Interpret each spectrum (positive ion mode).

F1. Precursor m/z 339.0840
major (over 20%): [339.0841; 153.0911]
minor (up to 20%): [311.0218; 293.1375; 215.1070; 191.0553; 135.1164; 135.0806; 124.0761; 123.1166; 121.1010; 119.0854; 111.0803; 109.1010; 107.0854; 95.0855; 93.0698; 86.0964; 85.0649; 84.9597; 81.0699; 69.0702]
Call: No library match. Formula: undetermined. By mass alone: 135.1164 C10H15+, 135.0806 C9H11O+, 124.0761 C7H10NO+, 123.1166 C9H15+, 119.0854 C9H11+, 109.1010 C8H13+, 107.0854 C8H11+, 95.0855 C7H11+, 93.0698 C7H9+, 86.0964 C5H12N+, 81.0699 C6H9+, 69.0702 C5H9+. Elutes at 3.0 min.

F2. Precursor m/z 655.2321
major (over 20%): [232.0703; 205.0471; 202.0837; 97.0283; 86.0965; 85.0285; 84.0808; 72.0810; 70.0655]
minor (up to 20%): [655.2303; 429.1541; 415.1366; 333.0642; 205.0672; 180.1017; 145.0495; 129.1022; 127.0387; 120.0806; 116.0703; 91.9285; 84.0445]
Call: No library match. Formula: undetermined. By mass alone: 120.0806 C8H10N+, 116.0703 C5H10NO2+, 86.0965 C5H12N+, 85.0285 C4H5O2+, 84.0808 C5H10N+, 84.0445 C4H6NO+, 72.0810 C4H10N+, 70.0655 C4H8N+. Possible markers: 120.0806 (phenylalanine immonium), 86.0965 (leucine or isoleucine immonium), 84.0808 (lysine or pipecolate immonium). Elutes at 3.0 min.

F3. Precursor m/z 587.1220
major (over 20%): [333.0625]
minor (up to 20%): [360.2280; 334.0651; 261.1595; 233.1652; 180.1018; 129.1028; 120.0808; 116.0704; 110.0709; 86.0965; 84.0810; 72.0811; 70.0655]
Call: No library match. Tentative formulas, best first: C18H28N4O16P+ (94% of fragment height). By mass alone: 86.0965 C5H12N+, 70.0655 C4H8N+. Elutes at 3.1 min.

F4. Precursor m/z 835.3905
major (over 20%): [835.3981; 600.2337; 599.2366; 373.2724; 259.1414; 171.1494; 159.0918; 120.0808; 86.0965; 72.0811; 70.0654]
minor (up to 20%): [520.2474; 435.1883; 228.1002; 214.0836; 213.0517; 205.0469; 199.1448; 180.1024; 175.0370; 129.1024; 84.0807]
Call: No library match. Formula: undetermined. By mass alone: 159.0918 C10H11N2+, 129.1024 C6H13N2O+, 120.0808 C8H10N+, 86.0965 C5H12N+, 84.0807 C5H10N+, 72.0811 C4H10N+, 70.0654 C4H8N+. Possible markers: 159.0918 (tryptophan immonium), 120.0808 (phenylalanine immonium), 86.0965 (leucine or isoleucine immonium). Elutes at 3.4 min.

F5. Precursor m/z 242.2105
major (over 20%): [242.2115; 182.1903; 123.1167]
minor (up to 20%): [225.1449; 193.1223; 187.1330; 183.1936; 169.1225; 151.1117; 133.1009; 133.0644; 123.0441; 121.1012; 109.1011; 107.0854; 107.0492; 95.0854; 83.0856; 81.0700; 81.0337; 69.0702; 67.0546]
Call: C14H28NO2+; most likely C14H27NO2 as [M+H]+. No structure assigned. (p = 0.89). Elutes at 3.6 min.
Peak formulas, by exact mass: m/z 242.2115 C14H28NO2+ (precursor); m/z 182.1903 C12H24N+ loss of C2H4O2; m/z 123.1167 C9H15+; m/z 109.1011 C8H13+; m/z 107.0854 C8H11+; m/z 107.0492 C7H7O+; m/z 95.0854 C7H11+; m/z 83.0856 C6H11+; m/z 81.0700 C6H9+; m/z 81.0337 C5H5O+; m/z 69.0702 C5H9+

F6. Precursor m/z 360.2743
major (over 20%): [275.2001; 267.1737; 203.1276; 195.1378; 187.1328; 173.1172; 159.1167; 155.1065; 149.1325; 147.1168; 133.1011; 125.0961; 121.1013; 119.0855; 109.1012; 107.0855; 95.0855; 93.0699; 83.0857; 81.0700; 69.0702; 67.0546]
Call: C19H38NO5+; most likely C19H34O5 as [M+NH4]+. No structure assigned. (p = 0.89). Elutes at 4.3 min.
Peak formulas, by exact mass: m/z 275.2001 C18H27O2+ loss of CH11NO3; m/z 203.1276 C10H19O4+; m/z 195.1378 C12H19O2+; m/z 187.1328 C10H19O3+; m/z 173.1172 C9H17O3+; m/z 159.1167 C12H15+; m/z 155.1065 C9H15O2+; m/z 149.1325 C11H17+; m/z 147.1168 C11H15+; m/z 125.0961 C8H13O+; m/z 119.0855 C9H11+; m/z 109.1012 C8H13+; m/z 107.0855 C8H11+; m/z 95.0855 C7H11+; m/z 93.0699 C7H9+; m/z 83.0857 C6H11+; m/z 81.0700 C6H9+; m/z 69.0702 C5H9+; m/z 67.0546 C5H7+

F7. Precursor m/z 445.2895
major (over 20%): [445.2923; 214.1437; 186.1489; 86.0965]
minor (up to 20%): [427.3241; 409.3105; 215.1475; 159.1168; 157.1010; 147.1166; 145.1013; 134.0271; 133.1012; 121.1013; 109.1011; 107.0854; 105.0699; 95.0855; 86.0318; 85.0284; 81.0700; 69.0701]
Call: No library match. Tentative formulas, best first: C22H41N2O7+ (84% of fragment height). By mass alone: 159.1168 C12H15+, 157.1010 C12H13+, 147.1166 C11H15+, 145.1013 C11H13+, 109.1011 C8H13+, 107.0854 C8H11+, 105.0699 C8H9+, 95.0855 C7H11+, 86.0965 C5H12N+, 85.0284 C4H5O2+, 81.0700 C6H9+, 69.0701 C5H9+. Possible markers: 86.0965 (leucine or isoleucine immonium). Elutes at 4.6 min.

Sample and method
Organism or sample type: Mus musculus
Acquired on: Q Exactive
Preparation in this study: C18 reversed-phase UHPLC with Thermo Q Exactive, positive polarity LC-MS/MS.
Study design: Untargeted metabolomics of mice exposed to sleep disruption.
Run details: strain: C57BL/6N; method: C18 reversed-phase UHPLC, positive mode, Q Exactive; treatment: sleep disruption (group not specified)
Project: ONR MouseStudy
Accession: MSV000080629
